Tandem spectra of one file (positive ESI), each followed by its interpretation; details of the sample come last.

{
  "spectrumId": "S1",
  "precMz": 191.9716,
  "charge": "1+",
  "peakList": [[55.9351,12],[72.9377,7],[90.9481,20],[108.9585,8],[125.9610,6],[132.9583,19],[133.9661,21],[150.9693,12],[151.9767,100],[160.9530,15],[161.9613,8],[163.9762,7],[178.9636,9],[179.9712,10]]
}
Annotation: Reads as inorganic or metal-containing ion. tR 2.2 min.

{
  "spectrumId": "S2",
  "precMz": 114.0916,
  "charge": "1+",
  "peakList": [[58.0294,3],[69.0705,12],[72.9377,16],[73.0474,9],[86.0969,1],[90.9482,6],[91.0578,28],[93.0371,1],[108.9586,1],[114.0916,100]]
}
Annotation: Likely formula C6H11NO ([M+H]+, ion C6H12NO+). tR 2.2 min.

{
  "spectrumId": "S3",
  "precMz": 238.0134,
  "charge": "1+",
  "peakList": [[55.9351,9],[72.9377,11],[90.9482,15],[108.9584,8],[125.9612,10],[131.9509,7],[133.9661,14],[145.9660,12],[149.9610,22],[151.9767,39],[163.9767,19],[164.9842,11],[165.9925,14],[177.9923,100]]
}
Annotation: Reads as inorganic or metal-containing ion. tR 2.2 min.

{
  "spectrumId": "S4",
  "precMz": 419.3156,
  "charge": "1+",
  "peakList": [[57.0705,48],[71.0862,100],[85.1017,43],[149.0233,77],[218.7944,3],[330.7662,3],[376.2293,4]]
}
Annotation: By mass alone: 149.0233 C8H5O3+, 85.1017 C6H13+. Commonly read as 149.0233 (phthalate), though other structures fit. tR 2.2 min.

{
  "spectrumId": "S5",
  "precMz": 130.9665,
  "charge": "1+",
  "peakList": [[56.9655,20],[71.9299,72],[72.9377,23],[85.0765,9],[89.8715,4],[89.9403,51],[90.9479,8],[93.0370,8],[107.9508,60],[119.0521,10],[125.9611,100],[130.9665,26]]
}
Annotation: Reads as inorganic or metal-containing ion. tR 2.2 min.

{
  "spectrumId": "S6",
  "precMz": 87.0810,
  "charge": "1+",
  "peakList": [[53.0029,5],[55.0549,8,"C4H7+ loss of CH4O"],[56.9655,12],[59.0499,14,"C3H7O+ loss of C2H4"],[69.0705,100,"C5H9+ loss of H2O"],[70.0658,9],[87.0811,21,"C5H11O+ precursor"]]
}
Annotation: Likely formula C5H10O ([M+H]+, ion C5H11O+). tR 2.3 min.
Chance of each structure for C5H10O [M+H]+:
  Pentanal, CCCCC=O, p=0.28
  Cyclopentanol, OC1CCCC1, p=0.06
  1-Penten-3-ol, C=CC(O)CC, p=0.05
  Tetrahydropyran, C1CCOCC1, p=0.05
  not listed, p=0.56

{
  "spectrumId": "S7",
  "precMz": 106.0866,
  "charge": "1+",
  "peakList": [[64.8867,5],[64.9275,5],[70.0658,100,"C4H8N+ loss of 2 H2O"],[88.0762,89,"C4H10NO+ loss of H2O"],[106.0866,50,"C4H12NO2+ precursor"]]
}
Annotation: [M+H]+ of C4H11NO2, probably Diethanolamine, OCCNCCO. Likely class: Organonitrogen compounds. tR 2.3 min.
Chance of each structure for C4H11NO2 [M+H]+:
  Diethanolamine, OCCNCCO, p=0.87
  not listed, p=0.13

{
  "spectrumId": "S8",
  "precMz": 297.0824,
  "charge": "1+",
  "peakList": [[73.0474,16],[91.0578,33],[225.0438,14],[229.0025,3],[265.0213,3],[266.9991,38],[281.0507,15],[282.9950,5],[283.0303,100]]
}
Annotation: Reads as iron adduct ion (FeC10H25O4S+). tR 2.3 min.

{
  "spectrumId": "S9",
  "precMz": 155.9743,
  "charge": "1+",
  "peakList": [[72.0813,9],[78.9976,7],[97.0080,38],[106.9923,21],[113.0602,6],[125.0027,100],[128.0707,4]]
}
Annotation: Unassigned. tR 2.3 min.

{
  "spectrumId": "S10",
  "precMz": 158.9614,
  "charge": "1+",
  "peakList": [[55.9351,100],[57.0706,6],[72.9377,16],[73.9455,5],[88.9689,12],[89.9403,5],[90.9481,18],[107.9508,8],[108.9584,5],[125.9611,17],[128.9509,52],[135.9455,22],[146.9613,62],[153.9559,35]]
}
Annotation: Reads as inorganic or metal-containing ion. tR 2.3 min.

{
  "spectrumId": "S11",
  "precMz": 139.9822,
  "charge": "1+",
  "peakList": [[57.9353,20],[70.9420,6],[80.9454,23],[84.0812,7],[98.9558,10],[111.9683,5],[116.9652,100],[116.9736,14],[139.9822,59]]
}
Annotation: Reads as inorganic or metal-containing ion. tR 2.3 min.

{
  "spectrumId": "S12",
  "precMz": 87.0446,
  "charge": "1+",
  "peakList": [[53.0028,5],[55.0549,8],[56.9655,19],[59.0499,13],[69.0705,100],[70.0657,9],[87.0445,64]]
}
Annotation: Losses from the precursor: CO to 59.0499. tR 2.3 min.

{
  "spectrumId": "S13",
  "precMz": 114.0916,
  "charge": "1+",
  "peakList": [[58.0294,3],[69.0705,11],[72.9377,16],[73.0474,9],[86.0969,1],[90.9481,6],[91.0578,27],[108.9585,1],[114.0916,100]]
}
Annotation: Likely formula C6H11NO ([M+H]+, ion C6H12NO+). tR 2.3 min.

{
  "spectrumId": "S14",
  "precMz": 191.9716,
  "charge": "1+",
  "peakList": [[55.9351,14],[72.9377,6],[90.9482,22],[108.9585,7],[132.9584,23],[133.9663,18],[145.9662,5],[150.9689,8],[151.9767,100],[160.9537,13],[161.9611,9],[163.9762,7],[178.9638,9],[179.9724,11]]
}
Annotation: Reads as inorganic or metal-containing ion. tR 2.3 min.

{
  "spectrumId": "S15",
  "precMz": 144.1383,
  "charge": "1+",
  "peakList": [[55.9351,9],[57.0706,15,"C4H9+ loss of C4H9NO"],[58.9431,6],[61.0110,13],[70.0657,38,"C4H8N+ loss of C4H10O"],[79.0215,22],[88.0762,100,"C4H10NO+ loss of C4H8"],[92.0632,5],[95.0165,5],[116.9719,11],[121.0678,9],[144.1380,14,"C8H18NO+ precursor"]]
}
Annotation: Likely formula C8H17NO ([M+H]+, ion C8H18NO+). tR 2.3 min.

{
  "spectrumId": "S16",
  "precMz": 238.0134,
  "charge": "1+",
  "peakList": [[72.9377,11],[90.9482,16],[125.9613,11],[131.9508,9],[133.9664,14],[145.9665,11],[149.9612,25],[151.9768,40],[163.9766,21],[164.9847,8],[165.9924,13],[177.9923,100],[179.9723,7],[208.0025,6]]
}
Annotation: Reads as inorganic or metal-containing ion. tR 2.3 min.

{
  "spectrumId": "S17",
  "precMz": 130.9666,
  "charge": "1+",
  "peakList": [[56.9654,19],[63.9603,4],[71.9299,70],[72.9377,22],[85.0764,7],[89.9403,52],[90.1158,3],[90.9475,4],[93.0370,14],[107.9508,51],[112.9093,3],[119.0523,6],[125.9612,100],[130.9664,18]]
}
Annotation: Reads as inorganic or metal-containing ion. tR 2.3 min.

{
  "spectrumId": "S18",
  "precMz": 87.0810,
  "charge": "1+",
  "peakList": [[53.0029,6],[55.0550,9,"C4H7+ loss of CH4O"],[56.9655,12],[59.0498,15,"C3H7O+ loss of C2H4"],[69.0705,100,"C5H9+ loss of H2O"],[70.0658,9],[87.0811,15,"C5H11O+ precursor"]]
}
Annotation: Likely formula C5H10O ([M+H]+, ion C5H11O+). tR 2.3 min.
Chance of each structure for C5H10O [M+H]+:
  Pentanal, CCCCC=O, p=0.28
  Cyclopentanol, OC1CCCC1, p=0.06
  1-Penten-3-ol, C=CC(O)CC, p=0.05
  Tetrahydropyran, C1CCOCC1, p=0.05
  not listed, p=0.56

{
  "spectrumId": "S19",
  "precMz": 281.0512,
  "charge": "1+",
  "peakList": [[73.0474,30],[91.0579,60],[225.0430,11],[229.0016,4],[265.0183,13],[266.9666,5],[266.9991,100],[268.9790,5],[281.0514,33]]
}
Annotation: Reads as siloxane background ion. tR 2.4 min.

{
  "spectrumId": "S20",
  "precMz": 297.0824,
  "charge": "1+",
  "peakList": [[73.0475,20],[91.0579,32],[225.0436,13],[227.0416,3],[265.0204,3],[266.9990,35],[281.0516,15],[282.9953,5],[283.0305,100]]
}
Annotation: Reads as iron adduct ion (FeC10H25O4S+). tR 2.4 min.

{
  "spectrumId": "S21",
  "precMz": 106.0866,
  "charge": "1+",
  "peakList": [[64.9282,5],[70.0658,100,"C4H8N+ loss of 2 H2O"],[88.0762,90,"C4H10NO+ loss of H2O"],[106.0865,49,"C4H12NO2+ precursor"]]
}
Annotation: [M+H]+ of C4H11NO2, probably Diethanolamine, OCCNCCO. tR 2.4 min.
Chance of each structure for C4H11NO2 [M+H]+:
  Diethanolamine, OCCNCCO, p=0.87
  not listed, p=0.13

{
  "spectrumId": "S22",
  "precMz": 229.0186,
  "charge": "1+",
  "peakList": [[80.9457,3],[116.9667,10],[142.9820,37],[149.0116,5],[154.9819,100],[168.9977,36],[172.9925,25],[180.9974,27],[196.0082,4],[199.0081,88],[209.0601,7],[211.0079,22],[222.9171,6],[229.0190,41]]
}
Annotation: Losses from the precursor: H2O to 211.0079, CH2O to 199.0081, C2H4O2 to 168.9977. tR 2.4 min.

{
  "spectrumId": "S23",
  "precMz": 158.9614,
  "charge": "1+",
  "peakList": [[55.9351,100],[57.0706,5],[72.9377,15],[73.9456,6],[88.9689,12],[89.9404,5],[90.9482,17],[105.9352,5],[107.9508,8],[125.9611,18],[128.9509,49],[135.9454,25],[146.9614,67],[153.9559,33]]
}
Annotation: Reads as inorganic or metal-containing ion. tR 2.4 min.

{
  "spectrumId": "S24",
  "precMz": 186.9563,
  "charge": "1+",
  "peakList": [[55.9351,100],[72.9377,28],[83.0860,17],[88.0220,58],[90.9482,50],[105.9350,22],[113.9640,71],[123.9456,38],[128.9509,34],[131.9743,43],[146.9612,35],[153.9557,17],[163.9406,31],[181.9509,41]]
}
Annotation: Reads as inorganic or metal-containing ion. tR 2.4 min.

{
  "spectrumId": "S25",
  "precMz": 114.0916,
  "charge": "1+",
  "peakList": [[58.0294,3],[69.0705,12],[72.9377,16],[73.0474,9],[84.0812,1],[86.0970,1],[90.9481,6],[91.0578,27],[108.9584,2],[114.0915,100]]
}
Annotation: Likely formula C6H11NO ([M+H]+, ion C6H12NO+). tR 2.4 min.

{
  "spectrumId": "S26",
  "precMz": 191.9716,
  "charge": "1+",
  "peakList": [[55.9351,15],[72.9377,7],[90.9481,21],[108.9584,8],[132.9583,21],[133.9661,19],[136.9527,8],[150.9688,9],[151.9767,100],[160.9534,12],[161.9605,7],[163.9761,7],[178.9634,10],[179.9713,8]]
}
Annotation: Reads as inorganic or metal-containing ion. tR 2.4 min.

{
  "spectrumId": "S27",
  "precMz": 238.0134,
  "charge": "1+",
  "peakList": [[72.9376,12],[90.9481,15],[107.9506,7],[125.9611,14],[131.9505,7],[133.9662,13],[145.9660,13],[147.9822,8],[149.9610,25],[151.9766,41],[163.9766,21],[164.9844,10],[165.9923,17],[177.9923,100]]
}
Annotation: Reads as inorganic or metal-containing ion. tR 2.4 min.

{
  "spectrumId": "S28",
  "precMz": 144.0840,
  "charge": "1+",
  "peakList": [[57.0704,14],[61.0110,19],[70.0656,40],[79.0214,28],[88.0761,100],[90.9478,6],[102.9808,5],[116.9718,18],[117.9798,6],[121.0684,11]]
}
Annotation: By mass alone: 70.0656 C4H8N+, 57.0704 C4H9+. Commonly read as 70.0656 (proline immonium), though other structures fit. tR 2.4 min.

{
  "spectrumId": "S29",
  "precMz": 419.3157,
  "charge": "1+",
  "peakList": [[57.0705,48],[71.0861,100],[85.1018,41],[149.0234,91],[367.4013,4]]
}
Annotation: By mass alone: 149.0234 C8H5O3+, 85.1018 C6H13+, 71.0861 C5H11+. Commonly read as 149.0234 (phthalate), though other structures fit. tR 2.4 min.

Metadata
Instrument: Q Exactive HF
Study design: Native and non-targeted metabolomics of cell extracts from Synechococcus elongatus PCC 7942 and Escherichia coli, wild type versus a deletion of the cutA gene, extracted with 20% or 80% methanol. Media (BG11, LB) are included as controls.
Preparation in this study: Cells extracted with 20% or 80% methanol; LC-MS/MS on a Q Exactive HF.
Run type: medium control
Extract: 20% methanol
Medium: LB
Study: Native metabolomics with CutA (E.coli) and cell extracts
